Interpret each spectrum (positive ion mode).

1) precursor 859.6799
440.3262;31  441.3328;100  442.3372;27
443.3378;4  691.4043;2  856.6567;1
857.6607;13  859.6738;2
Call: Ion formula probably C54H92NaO6+. Estimated probability 0.88. RT 11.9 min.

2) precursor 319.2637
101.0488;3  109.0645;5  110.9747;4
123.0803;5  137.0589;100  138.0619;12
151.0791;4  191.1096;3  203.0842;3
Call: C21H35O2+; most likely C21H34O2 as [M+H]+. No structure assigned. Estimated probability 0.77. RT 11.9 min.
Candidates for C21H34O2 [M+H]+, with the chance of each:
  CCCCCCCCCCCCCCC1=CC(=O)C(C)=CC1=O (in silico) (12%)
  CCCCCCCCCCCCCCC1=CC(=O)C=C(C)C1=O (in silico) (3%)
  something else (85%)

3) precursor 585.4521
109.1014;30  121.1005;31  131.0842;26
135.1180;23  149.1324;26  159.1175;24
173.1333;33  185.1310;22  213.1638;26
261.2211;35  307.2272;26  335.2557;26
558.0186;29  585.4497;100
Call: Ion formula probably C37H61O5+. RT 11.9 min.

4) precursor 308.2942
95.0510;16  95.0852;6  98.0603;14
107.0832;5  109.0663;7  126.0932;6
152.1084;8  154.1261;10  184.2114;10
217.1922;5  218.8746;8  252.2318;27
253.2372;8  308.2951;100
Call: Fragments: 252.2318 C16H30NO+, 98.0603 C5H8NO+, 95.0852 C7H11+. Likely the lipid FA 16:2 amide of isobutylamine (C20H37NO, [M+H]+). RT 11.9 min.

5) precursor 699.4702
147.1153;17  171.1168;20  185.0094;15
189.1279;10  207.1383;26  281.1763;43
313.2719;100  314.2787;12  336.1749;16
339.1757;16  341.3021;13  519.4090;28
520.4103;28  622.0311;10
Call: Losses from the precursor: C6H12O6 to 519.4090. Low-mass fragments fit 171.1168 C13H15+. RT 12.1 min.

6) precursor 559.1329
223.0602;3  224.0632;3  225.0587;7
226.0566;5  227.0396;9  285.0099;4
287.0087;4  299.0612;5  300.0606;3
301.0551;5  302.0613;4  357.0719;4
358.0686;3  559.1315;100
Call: No confident match or formula. RT 12.1 min.

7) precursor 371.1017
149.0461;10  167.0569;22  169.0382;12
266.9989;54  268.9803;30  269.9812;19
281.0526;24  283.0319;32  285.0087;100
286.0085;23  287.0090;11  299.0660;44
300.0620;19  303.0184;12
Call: Likely siloxane background ion. Estimated probability 0.95. RT 12.2 min.

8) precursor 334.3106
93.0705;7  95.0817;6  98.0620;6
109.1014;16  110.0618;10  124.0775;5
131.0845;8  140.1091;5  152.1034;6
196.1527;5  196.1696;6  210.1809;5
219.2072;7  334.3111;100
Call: Ion formula C22H40NO+; adduct and structure open. RT 12.2 min.

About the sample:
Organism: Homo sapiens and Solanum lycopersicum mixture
MS platform: maXis
Serum percent: 0
Extract: 70/30 methanol/water, SPE Oasis HLB
Material: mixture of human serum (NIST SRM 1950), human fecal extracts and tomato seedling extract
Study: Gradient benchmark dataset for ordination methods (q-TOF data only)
